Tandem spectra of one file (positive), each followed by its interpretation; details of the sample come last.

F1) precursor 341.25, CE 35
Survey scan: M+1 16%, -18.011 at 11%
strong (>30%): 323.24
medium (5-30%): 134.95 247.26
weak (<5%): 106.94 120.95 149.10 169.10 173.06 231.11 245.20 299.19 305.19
Tentative composition C23H33O2+. This spectrum alone may not be enough to confirm it. Retention 85.3 min.

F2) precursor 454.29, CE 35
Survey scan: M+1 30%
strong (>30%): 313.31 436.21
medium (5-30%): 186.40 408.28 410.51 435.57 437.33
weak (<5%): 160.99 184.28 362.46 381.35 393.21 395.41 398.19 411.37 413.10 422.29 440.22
Tentative composition C21H45NO7P+. This spectrum alone may not be enough to confirm it. Retention 84.4 min.

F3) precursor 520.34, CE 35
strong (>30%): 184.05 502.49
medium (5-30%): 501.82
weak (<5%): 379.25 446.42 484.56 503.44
Tentative composition C26H51NO7P+. This spectrum alone may not be enough to confirm it. Retention 84.7 min.

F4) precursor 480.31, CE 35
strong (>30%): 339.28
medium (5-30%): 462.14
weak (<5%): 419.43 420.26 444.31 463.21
Tentative composition C23H47NO7P+. This spectrum alone may not be enough to confirm it. Retention 85.0 min.

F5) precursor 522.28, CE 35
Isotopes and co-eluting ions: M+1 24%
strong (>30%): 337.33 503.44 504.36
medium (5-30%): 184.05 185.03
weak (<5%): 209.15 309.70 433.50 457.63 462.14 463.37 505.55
A weak lead: LPS 18:2, C24H44NO9P, [M+H]+. This spectrum alone may not be enough to confirm it. Retention 85.1 min.

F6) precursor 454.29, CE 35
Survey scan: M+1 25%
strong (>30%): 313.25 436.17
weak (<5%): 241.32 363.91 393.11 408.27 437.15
Tentative composition C21H45NO7P+. This spectrum alone may not be enough to confirm it. Retention 84.3 min.

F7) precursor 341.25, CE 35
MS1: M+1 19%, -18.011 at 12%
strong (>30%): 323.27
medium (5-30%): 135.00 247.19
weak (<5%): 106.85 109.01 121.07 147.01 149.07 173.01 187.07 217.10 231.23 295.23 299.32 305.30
Tentative composition C23H33O2+. This spectrum alone may not be enough to confirm it. Retention 84.3 min.

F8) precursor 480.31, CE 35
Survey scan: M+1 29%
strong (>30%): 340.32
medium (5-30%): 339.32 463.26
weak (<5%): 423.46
Tentative composition C23H47NO7P+. This spectrum alone may not be enough to confirm it. Retention 84.1 min.

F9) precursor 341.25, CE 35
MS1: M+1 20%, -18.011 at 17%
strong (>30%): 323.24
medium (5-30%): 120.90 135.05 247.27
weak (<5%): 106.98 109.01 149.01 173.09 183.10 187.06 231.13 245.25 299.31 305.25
Tentative composition C23H33O2+. This spectrum alone may not be enough to confirm it. Retention 84.8 min.

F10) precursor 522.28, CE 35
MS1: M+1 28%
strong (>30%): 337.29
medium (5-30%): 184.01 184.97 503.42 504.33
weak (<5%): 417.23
A weak lead: LPS 18:2, C24H44NO9P, [M+H]+. This spectrum alone may not be enough to confirm it. Retention 84.0 min.

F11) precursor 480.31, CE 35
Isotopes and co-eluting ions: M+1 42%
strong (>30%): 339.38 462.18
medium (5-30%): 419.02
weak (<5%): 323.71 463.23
Tentative composition C23H47NO7P+. This spectrum alone may not be enough to confirm it. Retention 85.4 min.

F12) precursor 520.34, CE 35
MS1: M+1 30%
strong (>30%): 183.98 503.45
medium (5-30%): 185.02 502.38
Tentative composition C26H51NO7P+. This spectrum alone may not be enough to confirm it. Retention 83.9 min.

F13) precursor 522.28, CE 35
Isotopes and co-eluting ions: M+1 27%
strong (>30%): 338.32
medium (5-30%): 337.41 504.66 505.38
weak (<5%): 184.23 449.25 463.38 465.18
Tentative composition C24H45NO9P+. This spectrum alone may not be enough to confirm it. Retention 84.2 min.

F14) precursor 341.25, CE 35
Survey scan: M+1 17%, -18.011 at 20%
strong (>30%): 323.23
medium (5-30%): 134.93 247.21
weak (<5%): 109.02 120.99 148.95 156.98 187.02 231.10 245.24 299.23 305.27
Tentative composition C23H33O2+. This spectrum alone may not be enough to confirm it. Retention 84.9 min.

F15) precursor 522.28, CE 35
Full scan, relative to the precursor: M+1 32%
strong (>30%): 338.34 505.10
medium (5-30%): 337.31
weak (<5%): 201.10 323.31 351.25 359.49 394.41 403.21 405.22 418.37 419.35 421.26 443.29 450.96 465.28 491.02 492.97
Tentative composition C24H45NO9P+. This spectrum alone may not be enough to confirm it. Retention 84.6 min.

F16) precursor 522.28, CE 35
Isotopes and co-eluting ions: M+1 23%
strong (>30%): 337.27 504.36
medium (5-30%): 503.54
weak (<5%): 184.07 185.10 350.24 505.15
Tentative composition C24H45NO9P+. This spectrum alone may not be enough to confirm it. Retention 84.9 min.

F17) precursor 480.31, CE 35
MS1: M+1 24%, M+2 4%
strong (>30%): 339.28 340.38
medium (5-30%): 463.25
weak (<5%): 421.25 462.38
Tentative composition C23H47NO7P+. This spectrum alone may not be enough to confirm it. Retention 84.0 min.

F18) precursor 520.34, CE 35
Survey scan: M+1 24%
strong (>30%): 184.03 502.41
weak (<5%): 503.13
Tentative composition C26H51NO7P+. This spectrum alone may not be enough to confirm it. Retention 84.3 min.

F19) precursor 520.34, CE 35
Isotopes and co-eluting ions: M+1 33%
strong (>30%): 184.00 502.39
Tentative composition C26H51NO7P+. This spectrum alone may not be enough to confirm it. Retention 84.2 min.

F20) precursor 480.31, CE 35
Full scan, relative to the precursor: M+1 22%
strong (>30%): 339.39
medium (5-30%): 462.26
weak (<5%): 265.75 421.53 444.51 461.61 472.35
Tentative composition C23H47NO7P+. This spectrum alone may not be enough to confirm it. Retention 85.0 min.

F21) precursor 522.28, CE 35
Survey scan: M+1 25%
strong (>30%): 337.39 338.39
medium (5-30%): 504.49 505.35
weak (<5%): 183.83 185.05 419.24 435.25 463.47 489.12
Tentative composition C24H45NO9P+. This spectrum alone may not be enough to confirm it. Retention 84.1 min.

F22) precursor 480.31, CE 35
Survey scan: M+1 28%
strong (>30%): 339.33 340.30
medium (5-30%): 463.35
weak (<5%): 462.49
Tentative composition C23H47NO7P+. This spectrum alone may not be enough to confirm it. Retention 84.6 min.

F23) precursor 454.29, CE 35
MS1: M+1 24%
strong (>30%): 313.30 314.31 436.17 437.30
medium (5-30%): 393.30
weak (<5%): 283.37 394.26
Tentative composition C21H45NO7P+. This spectrum alone may not be enough to confirm it. Retention 84.0 min.

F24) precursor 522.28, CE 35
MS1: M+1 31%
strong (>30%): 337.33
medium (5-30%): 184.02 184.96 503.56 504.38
Tentative composition C24H45NO9P+. This spectrum alone may not be enough to confirm it. Retention 84.0 min.

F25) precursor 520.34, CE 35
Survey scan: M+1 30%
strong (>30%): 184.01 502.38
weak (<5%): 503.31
Tentative composition C26H51NO7P+. This spectrum alone may not be enough to confirm it. Retention 84.8 min.

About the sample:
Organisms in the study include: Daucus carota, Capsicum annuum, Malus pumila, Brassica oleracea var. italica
Instrument: LTQ-FT (Thermo Fisher Scientific)
Sample metadata: organism: Citrus sinensis; isolate: KDRI2022_SE62_KP011; tissue: peeled fruit
Project: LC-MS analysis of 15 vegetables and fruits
